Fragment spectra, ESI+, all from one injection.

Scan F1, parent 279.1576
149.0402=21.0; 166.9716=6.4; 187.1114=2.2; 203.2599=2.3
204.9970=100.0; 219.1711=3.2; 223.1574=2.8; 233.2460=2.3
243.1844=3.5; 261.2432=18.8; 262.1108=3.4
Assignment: Composition C16H23O4+; not identified further. This scan alone may not settle the call. Much of the strong signal is not assigned to this ion. It comes off at 0.3 min.

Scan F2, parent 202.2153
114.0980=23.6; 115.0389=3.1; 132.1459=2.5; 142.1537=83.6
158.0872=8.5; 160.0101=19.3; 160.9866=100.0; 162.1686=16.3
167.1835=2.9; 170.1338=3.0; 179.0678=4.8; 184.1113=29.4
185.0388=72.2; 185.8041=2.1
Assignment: Tentative composition C12H28NO+. Much of the strong signal is not assigned to this ion. It comes off at 0.3 min.

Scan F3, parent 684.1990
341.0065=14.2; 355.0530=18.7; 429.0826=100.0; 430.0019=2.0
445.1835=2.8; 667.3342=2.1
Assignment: Likely siloxane background ion. This scan alone may not settle the call. Estimated probability 0.93. It comes off at 0.4 min.

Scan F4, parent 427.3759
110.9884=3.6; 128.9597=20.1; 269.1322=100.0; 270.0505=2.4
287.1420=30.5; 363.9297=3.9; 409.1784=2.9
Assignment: Composition C26H51O4+; not identified further. This scan alone may not settle the call. Much of the strong signal is not assigned to this ion. It comes off at 0.4 min.

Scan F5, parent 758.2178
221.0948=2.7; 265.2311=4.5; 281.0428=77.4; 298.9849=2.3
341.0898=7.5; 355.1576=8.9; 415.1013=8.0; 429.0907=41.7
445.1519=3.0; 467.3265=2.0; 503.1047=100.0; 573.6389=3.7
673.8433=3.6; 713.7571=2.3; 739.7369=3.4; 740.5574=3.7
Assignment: Likely siloxane background ion. This scan alone may not settle the call. Estimated probability 0.93. It comes off at 0.7 min.

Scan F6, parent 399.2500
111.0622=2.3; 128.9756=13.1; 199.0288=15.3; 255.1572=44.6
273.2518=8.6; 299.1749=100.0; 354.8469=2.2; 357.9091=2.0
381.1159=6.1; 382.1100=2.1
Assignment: Likely Tri(butoxyethyl)phosphate, CCCCOCCOP(=O)(OCCOCCCC)OCCOCCCC (C18H39O7P, [M+H]+). Likely class: Organic phosphoric acids and derivatives. This scan alone may not settle the call. Estimated probability 0.85. It comes off at 0.7 min.
Candidates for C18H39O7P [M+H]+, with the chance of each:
Tri(butoxyethyl)phosphate, CCCCOCCOP(=O)(OCCOCCCC)OCCOCCCC (85%)
not listed (15%)
Assigned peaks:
299.1749: C16H28O3P+

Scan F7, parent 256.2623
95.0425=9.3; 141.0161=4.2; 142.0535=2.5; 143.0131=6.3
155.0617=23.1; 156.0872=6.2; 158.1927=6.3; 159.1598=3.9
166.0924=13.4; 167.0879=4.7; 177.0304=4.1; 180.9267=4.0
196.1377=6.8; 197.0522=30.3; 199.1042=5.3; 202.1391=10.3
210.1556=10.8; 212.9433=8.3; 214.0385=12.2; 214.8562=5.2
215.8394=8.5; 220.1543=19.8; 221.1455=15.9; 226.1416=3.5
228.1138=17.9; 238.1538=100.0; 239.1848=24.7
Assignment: Tentative composition C16H34NO+. Much of the strong signal is not assigned to this ion. It comes off at 0.9 min.

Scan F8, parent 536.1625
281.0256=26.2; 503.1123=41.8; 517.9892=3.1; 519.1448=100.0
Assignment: Likely siloxane background ion. This scan alone may not settle the call. Estimated probability 0.93. It comes off at 1.1 min.

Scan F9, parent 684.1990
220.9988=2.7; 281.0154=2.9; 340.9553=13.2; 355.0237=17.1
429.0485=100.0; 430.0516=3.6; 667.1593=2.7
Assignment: Likely siloxane background ion. This scan alone may not settle the call. Estimated probability 0.93. It comes off at 1.5 min.

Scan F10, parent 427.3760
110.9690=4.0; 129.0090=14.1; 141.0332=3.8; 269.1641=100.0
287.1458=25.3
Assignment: Composition C26H51O4+; not identified further. This scan alone may not settle the call. Much of the strong signal is not assigned to this ion. It comes off at 1.5 min.

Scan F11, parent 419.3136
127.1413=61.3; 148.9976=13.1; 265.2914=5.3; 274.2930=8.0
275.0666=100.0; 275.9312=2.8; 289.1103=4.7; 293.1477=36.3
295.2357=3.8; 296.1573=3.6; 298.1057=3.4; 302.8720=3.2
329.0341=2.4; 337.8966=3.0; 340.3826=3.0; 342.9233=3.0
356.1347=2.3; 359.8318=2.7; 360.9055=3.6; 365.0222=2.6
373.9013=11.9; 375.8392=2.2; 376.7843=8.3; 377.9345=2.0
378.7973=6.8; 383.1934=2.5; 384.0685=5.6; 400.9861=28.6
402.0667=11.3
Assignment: Tentative composition C26H43O4+. This scan alone may not settle the call. Much of the strong signal is not assigned to this ion. It comes off at 1.5 min.

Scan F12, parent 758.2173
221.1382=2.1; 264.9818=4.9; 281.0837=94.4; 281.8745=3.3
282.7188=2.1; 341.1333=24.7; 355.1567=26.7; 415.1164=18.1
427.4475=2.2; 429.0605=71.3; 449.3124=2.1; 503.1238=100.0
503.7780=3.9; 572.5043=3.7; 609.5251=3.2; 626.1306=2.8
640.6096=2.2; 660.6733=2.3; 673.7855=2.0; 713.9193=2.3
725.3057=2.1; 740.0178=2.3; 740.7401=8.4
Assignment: Likely siloxane background ion. This scan alone may not settle the call. Estimated probability 0.93. It comes off at 1.7 min.

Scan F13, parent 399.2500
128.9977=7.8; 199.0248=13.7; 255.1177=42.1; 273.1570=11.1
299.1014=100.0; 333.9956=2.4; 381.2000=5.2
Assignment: Composition C18H40O7P+; not identified further. This scan alone may not settle the call. Much of the strong signal is not assigned to this ion. It comes off at 1.8 min.

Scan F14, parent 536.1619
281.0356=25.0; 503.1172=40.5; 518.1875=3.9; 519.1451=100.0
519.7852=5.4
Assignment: Likely siloxane background ion. This scan alone may not settle the call. Estimated probability 0.93. It comes off at 2.2 min.

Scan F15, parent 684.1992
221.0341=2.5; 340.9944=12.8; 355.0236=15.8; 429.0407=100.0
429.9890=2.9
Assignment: Likely siloxane background ion. This scan alone may not settle the call. Estimated probability 0.93. It comes off at 2.5 min.

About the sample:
Species: Mus musculus
Instrument: LTQ Orbitrap Velos
Material: lung
Method: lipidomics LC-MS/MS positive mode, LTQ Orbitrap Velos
Time: 2 days
Study: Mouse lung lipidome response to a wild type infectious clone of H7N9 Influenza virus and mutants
